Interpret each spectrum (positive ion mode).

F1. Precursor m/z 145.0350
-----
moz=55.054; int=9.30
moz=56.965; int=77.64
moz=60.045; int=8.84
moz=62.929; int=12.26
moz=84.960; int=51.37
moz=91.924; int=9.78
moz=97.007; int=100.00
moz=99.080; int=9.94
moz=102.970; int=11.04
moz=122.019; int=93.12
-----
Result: Unknown. Elutes at 238 s.

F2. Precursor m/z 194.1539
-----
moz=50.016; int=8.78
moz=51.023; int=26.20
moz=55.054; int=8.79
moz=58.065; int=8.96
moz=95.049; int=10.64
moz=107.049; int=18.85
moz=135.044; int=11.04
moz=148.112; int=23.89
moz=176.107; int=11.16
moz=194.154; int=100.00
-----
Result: Ion formula probably C12H20NO+. Elutes at 238 s.
Peak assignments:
- 50.016 = C4H2+•
- 51.023 = C4H3+
- 55.054 = C4H7+
- 58.065 = C3H8N+
- 95.049 = C6H7O+ (loss of C6H13N)
- 107.049 = C7H7O+ (loss of C5H13N)
- 148.112 = C10H14N+ (loss of C2H6O)
- 194.154 = precursor

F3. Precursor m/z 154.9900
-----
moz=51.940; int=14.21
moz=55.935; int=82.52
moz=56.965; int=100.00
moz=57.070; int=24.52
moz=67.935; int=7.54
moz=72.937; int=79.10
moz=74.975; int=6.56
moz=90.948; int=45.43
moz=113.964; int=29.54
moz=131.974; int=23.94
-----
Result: Likely inorganic or metal-containing ion. Elutes at 239 s.

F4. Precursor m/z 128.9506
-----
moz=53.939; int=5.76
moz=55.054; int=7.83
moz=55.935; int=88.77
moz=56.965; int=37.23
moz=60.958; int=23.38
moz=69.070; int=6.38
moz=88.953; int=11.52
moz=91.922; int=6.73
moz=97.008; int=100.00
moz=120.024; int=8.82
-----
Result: Probably not a sample metabolite as such: iron adduct ion, FeC2H3NO2+. Elutes at 239 s.

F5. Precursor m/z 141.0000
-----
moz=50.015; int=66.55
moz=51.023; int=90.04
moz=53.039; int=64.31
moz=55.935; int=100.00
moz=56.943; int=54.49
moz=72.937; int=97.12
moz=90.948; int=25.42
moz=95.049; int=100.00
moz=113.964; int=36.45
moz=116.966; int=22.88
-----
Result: Composition C6H5O2S+; not identified further. Much of the strong signal is not assigned to this ion. Elutes at 241 s.

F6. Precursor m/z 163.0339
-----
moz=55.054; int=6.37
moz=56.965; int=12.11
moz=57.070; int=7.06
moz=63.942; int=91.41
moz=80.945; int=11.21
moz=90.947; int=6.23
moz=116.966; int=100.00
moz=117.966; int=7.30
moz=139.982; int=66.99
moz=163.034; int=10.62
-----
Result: Likely inorganic or metal-containing ion. Elutes at 242 s.

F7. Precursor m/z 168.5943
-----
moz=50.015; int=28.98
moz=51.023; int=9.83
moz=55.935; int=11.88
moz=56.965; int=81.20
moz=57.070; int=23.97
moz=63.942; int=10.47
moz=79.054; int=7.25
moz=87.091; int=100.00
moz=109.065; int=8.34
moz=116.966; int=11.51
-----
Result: No confident match or formula. Elutes at 242 s.

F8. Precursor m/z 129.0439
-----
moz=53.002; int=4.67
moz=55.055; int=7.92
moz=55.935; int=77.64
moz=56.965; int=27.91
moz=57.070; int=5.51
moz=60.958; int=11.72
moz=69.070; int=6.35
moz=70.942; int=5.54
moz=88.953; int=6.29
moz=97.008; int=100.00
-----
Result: By mass alone: 55.055 C4H7+. Elutes at 243 s.

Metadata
Organism or sample type: Homo sapiens
Acquired on: Q Exactive
Study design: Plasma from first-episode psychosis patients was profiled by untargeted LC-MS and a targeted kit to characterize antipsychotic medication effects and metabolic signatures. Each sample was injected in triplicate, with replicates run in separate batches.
Material: plasma
Clinical group: first episode psychosis
Title: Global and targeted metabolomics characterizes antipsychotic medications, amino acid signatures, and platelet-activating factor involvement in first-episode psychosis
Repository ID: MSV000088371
